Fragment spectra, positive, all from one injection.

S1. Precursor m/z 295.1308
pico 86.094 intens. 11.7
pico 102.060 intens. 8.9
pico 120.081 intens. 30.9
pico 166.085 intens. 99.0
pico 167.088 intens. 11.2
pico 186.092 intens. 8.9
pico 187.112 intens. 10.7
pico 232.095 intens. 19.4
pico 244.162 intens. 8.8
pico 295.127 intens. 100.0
[M+H]+ of C14H18N2O5; best candidate, uncertain: Glutamylphenylalanine, NC(CCC(=O)NC(Cc1ccccc1)C(=O)O)C(=O)O. Estimated probability 0.58. Retention 99 s.
Fragment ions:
- 232.095 C13H14NO3+ (CH5NO2 lost)
- 187.112 C13H15O+
- 186.092 C12H12NO+
- 166.085 C9H12NO2+
- 120.081 C8H10N+
Ranked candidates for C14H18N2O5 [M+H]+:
- Glutamylphenylalanine, NC(CCC(=O)NC(Cc1ccccc1)C(=O)O)C(=O)O 0.58
- not listed 0.42

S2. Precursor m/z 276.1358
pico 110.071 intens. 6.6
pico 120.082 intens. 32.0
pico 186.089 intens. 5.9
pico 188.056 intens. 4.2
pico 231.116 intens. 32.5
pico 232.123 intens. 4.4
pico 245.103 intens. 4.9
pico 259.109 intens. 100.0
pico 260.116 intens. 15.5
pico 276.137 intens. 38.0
Tentatively Cyclo(S-Phe-S-Gln), NC(=O)CCC1NC(=O)C(Cc2ccccc2)NC1=O or a related isomer (C14H17N3O3, [M+H]+). Class: Carboxylic acids and derivatives. Estimated probability 0.62. Retention 100 s.
Fragment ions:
- 259.109 C14H15N2O3+ (NH3 lost)
- 186.089 C7H12N3O3+ (C7H6 lost)
- 120.082 C8H10N+
- 110.071 C5H8N3+
Ranked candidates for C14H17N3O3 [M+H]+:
- Cyclo(S-Phe-S-Gln), NC(=O)CCC1NC(=O)C(Cc2ccccc2)NC1=O 0.62
- not listed 0.38

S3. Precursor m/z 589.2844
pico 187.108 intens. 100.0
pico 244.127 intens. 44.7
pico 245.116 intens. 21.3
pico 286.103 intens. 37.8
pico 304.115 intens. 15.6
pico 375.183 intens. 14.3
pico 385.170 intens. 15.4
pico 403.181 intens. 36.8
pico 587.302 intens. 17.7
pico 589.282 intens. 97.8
Ion C24H41N6O11+, likely [M+H]+ of C24H40N6O11; structure open. This scan alone may not settle the call. Estimated probability 0.80. Retention 100 s.
Fragment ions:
- 589.282 C24H41N6O11+ (precursor)
- 286.103 C11H16N3O6+
- 187.108 C8H15N2O3+

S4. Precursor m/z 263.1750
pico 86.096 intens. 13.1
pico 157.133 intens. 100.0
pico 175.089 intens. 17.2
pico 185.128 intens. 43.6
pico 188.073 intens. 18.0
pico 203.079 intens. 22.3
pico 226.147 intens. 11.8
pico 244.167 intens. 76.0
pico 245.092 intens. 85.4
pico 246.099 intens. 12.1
Losses from the precursor: C6H6 to 185.128. By mass alone: 86.096 C5H12N+. Retention 103 s.

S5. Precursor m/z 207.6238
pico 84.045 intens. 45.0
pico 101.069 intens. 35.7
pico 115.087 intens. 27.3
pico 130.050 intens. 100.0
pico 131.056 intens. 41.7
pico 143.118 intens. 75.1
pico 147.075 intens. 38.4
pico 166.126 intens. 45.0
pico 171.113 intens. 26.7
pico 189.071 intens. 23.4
Unassigned. Retention 103 s.

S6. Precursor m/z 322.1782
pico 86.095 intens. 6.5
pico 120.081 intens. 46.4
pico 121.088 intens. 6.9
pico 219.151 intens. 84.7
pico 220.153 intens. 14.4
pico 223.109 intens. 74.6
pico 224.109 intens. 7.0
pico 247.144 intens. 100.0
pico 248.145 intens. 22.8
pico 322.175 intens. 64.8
[M+H]+ of C16H23N3O4; probably Val-Phe-Gly, CC(C)C(N)C(=O)NC(Cc1ccccc1)C(=O)NCC(=O)O or a near isomer. Estimated probability 0.75. Retention 104 s.
Fragment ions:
- 322.175 C16H24N3O4+ (precursor)
- 247.144 C14H19N2O2+ (C2H5NO2 lost)
- 224.109 C15H14NO+ (CH10N2O3 lost)
- 223.109 C11H15N2O3+ (C5H9NO lost)
- 219.151 C13H19N2O+
- 120.081 C8H10N+
- 86.095 C5H12N+
Ranked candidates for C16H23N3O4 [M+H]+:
- Val-Phe-Gly, CC(C)C(N)C(=O)NC(Cc1ccccc1)C(=O)NCC(=O)O 0.75
- not listed 0.25

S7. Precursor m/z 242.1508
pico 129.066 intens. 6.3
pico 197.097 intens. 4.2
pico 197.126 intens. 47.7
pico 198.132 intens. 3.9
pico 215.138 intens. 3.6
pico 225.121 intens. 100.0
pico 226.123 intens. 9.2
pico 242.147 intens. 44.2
[M+H]+ of C11H19N3O3; probably CC(C)CC1NC(=O)C(CCC(N)=O)NC1=O or a near isomer. Class: Carboxylic acids and derivatives. Estimated probability 0.71. Retention 104 s.
Fragment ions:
- 242.147 C11H20N3O3+ (precursor)
- 225.121 C11H17N2O3+ (NH3 lost)
- 197.126 C10H17N2O2+ (CH3NO lost)
- 129.066 C5H9N2O2+
Ranked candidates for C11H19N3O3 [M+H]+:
- CC(C)CC1NC(=O)C(CCC(N)=O)NC1=O 0.71
- not listed 0.29

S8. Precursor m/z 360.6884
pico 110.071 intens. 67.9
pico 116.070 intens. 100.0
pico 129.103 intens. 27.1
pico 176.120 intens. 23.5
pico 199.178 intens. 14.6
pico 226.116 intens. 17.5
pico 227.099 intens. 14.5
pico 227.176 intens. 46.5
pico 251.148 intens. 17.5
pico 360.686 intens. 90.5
By mass alone: 116.070 C5H10NO2+. Retention 105 s.

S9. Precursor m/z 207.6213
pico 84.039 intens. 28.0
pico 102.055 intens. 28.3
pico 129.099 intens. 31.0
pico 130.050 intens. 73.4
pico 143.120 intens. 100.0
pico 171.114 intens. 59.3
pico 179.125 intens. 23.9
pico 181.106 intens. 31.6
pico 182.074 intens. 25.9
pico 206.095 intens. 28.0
Not annotated. Retention 107 s.

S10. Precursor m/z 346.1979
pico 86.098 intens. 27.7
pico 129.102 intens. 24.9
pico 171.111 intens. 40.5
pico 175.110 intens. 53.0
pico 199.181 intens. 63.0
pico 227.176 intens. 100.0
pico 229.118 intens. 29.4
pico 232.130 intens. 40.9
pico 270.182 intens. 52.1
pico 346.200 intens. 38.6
Ion C15H28N3O6+, likely [M+H]+ of C15H27N3O6; structure open. This scan alone may not settle the call. Estimated probability 0.72. Retention 110 s.
Fragment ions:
- 346.200 C15H28N3O6+ (precursor)
- 270.182 C13H24N3O3+ (C2H4O3 lost)
- 232.130 C9H18N3O4+
- 229.118 C10H17N2O4+
- 227.176 C12H23N2O2+
- 199.181 C11H23N2O+
- 171.111 C8H15N2O2+
- 129.102 C6H13N2O+
- 86.098 C5H12N+
Ranked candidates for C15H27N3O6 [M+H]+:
- Glu-Val-Val, CC(C)C(NC(=O)C(NC(=O)C(N)CCC(=O)O)C(C)C)C(=O)O 0.33
- Val-Glu-Val, CC(C)C(N)C(=O)NC(CCC(=O)O)C(=O)NC(C(=O)O)C(C)C 0.03
- not listed 0.64

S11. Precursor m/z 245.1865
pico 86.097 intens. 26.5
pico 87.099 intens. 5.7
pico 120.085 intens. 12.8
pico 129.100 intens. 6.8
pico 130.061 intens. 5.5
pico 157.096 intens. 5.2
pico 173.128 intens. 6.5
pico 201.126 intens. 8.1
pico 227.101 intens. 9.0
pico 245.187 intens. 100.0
Ion formula C12H25N2O3+; adduct and structure open. This scan alone may not settle the call. Retention 115 s.

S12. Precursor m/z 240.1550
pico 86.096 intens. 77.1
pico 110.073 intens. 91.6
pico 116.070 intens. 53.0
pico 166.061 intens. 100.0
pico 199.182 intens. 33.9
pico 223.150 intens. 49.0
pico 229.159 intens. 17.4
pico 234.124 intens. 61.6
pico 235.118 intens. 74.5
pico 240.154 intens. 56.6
By mass alone: 116.070 C5H10NO2+, 86.096 C5H12N+. Often a marker: 86.096 (leucine or isoleucine immonium); isomers are possible. Retention 123 s.

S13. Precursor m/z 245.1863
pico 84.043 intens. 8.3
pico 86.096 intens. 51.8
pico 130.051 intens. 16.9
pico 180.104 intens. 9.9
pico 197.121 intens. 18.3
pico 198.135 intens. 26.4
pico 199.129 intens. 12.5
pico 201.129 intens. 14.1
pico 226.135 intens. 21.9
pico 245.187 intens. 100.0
Best ion formula, uncertain: C12H25N2O3+. This scan alone may not settle the call. Retention 127 s.

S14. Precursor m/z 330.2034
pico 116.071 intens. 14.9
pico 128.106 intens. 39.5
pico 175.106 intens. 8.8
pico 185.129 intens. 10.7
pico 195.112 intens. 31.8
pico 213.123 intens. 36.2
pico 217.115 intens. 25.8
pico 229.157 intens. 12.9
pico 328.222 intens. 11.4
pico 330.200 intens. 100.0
Best ion formula, uncertain: C15H28N3O5+. Estimated probability 0.77. Retention 157 s.
Fragment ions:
- 330.200 C15H28N3O5+ (precursor)
- 213.123 C10H17N2O3+
- 195.112 C10H15N2O2+
- 185.129 C9H17N2O2+
- 175.106 C7H15N2O3+
- 128.106 C7H14NO+
- 116.071 C5H10NO2+

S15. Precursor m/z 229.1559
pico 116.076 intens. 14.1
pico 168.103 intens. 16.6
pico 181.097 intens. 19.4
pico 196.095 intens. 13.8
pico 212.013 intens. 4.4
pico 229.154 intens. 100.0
Ion C11H21N2O3+, likely [M+H]+ of C11H20N2O3; structure open. Class: Carboxylic acids and derivatives. This scan alone may not settle the call. Estimated probability 0.87. Retention 161 s.
Fragment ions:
- 229.154 C11H21N2O3+ (precursor)
- 181.097 C9H13N2O2+ (C2H8O lost)
- 168.103 C9H14NO2+ (C2H7NO lost)

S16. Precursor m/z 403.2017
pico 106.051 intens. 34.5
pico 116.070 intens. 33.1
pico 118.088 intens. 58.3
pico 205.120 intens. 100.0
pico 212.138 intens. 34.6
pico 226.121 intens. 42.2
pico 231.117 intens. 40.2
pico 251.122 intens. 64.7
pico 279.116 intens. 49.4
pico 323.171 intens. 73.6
By mass alone: 118.088 C5H12NO2+, 116.070 C5H10NO2+. Retention 164 s.

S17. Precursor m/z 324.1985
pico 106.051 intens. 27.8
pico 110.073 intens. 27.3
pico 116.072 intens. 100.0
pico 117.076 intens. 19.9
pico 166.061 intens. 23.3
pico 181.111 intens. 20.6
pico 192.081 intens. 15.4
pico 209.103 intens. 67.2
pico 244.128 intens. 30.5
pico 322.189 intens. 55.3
By mass alone: 116.072 C5H10NO2+. Candidate ion formulas, none certain: C14H30NO7+ 0.09. Retention 166 s.

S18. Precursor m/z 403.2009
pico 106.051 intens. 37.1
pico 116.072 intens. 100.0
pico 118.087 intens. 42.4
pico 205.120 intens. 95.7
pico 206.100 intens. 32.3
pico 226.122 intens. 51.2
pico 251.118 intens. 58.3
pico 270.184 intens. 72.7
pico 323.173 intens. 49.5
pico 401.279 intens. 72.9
By mass alone: 118.087 C5H12NO2+, 116.072 C5H10NO2+. Retention 166 s.

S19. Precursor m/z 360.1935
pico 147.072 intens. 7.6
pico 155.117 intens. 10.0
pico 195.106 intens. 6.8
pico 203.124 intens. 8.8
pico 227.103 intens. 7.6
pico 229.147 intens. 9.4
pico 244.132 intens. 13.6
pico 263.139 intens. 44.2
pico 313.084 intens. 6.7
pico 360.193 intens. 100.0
Candidate ion formulas, none certain: C16H30N3O4S+ 0.09. Retention 179 s.

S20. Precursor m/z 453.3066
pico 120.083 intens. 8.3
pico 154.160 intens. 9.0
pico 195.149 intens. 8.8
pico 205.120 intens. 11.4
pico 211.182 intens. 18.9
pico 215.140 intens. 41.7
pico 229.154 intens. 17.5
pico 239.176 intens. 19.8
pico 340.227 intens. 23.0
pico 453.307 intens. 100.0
Best ion formula, uncertain: C23H41N4O5+. Estimated probability 0.81. Retention 189 s.
Fragment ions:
- 453.307 C23H41N4O5+ (precursor)
- 340.227 C22H30NO2+
- 239.176 C13H23N2O2+
- 229.154 C11H21N2O3+
- 215.140 C10H19N2O3+
- 211.182 C12H23N2O+
- 205.120 C8H17N2O4+
- 195.149 C11H19N2O+
- 154.160 C10H20N+

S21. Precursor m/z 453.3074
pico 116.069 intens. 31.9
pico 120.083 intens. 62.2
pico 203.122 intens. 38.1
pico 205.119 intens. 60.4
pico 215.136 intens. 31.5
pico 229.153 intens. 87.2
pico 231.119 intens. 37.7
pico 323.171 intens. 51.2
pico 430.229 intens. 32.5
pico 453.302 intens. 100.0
Best ion formula, uncertain: C23H41N4O5+. This scan alone may not settle the call. Estimated probability 0.79. Retention 190 s.
Fragment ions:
- 453.302 C23H41N4O5+ (precursor)
- 323.171 C15H23N4O4+
- 231.119 C18H15+
- 229.153 C11H21N2O3+
- 205.119 C8H17N2O4+

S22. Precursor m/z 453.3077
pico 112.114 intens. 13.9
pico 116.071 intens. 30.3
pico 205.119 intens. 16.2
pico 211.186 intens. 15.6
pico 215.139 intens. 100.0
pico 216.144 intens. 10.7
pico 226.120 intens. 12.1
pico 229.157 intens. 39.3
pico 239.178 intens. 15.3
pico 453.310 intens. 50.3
Best ion formula, uncertain: C23H41N4O5+. This scan alone may not settle the call. Estimated probability 0.79. Retention 196 s.
Fragment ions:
- 453.310 C23H41N4O5+ (precursor)
- 229.157 C16H21O+
- 215.139 C10H19N2O3+
- 205.119 C8H17N2O4+
- 116.071 C5H10NO2+

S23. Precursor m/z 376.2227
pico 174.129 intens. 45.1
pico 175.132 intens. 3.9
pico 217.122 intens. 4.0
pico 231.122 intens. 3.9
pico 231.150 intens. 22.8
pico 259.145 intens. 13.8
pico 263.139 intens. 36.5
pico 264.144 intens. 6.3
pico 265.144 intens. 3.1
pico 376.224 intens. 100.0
Best ion formula, uncertain: C20H30N3O4+. This scan alone may not settle the call. Estimated probability 0.85. Retention 217 s.
Fragment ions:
- 376.224 C20H30N3O4+ (precursor)
- 263.139 C14H19N2O3+
- 259.145 C15H19N2O2+
- 231.150 C14H19N2O+
- 217.122 C14H17O2+
- 174.129 C12H16N+

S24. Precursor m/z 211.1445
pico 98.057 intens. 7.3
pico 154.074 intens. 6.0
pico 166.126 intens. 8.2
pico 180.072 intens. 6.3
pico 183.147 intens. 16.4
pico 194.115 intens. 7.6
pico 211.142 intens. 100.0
Ion C11H19N2O2+, likely [M+H]+ of C11H18N2O2; structure open. Retention 221 s.

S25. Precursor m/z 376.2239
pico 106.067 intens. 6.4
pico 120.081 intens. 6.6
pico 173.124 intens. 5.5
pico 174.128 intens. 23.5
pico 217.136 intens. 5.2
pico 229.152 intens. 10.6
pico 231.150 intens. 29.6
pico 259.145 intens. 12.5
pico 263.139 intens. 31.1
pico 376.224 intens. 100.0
Best ion formula, uncertain: C20H30N3O4+. This scan alone may not settle the call. Estimated probability 0.85. Retention 226 s.
Fragment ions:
- 376.224 C20H30N3O4+ (precursor)
- 263.139 C14H19N2O3+
- 259.145 C15H19N2O2+
- 231.150 C14H19N2O+
- 229.152 C11H21N2O3+
- 174.128 C12H16N+
- 120.081 C8H10N+

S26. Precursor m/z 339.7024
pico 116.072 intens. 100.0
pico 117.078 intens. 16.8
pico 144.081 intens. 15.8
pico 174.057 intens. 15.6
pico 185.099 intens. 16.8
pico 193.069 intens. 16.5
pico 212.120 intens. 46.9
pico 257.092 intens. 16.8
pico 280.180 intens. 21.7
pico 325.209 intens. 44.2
By mass alone: 116.072 C5H10NO2+. Retention 226 s.

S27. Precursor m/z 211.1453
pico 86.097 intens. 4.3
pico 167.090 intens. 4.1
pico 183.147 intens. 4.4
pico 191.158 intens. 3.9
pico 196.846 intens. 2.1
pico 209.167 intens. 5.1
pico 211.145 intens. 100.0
Ion formula C11H19N2O2+; adduct and structure open. This scan alone may not settle the call. Retention 232 s.

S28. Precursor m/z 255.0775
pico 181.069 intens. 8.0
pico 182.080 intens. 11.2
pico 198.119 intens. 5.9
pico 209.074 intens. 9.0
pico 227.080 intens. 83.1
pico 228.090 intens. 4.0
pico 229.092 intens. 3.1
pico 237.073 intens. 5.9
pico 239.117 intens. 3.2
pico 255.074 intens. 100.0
Ion C14H11N2O3+, likely [M+H]+ of C14H10N2O3; structure open. This scan alone may not settle the call. Estimated probability 0.93. Retention 244 s.
Fragment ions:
- 255.074 C14H11N2O3+ (precursor)
- 227.080 C13H11N2O2+ (CO lost)
Ranked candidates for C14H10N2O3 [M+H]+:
- 9H-Pyrido(3,4-b)indole-3-carboxylic acid, 1-acetyl-, CC(=O)c1nc(C(=O)O)cc2c1[nH]c1ccccc12 0.13
- O=C(O)c1cc2c([nH]c3ccccc32)c(C=CO)n1 (in silico) 0.04
- 5-methyl-4-oxo-1H-1,10-phenanthroline-2-carboxylic acid, Cc1cc2cccnc2c2[nH]c(C(=O)O)cc(=O)c12 0.03
- not listed 0.80

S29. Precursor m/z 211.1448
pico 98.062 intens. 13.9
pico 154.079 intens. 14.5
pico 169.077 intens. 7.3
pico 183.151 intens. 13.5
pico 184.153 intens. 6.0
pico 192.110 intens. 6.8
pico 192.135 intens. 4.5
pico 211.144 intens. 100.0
Ion formula C11H19N2O2+; adduct and structure open. This scan alone may not settle the call. Retention 245 s.

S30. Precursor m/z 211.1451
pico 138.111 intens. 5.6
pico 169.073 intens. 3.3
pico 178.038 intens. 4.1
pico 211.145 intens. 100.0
Ion formula C11H19N2O2+; adduct and structure open. This scan alone may not settle the call. Retention 247 s.

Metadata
Species: Staphylococcus caprae
MS platform: maXis
Extract: methanol
Material: bacterial culture supernatant extract
Setting: healthy human skin isolate
Medium: Tryptic Soy Broth
Title: Staphylococcus healthy skin isolates
Accession: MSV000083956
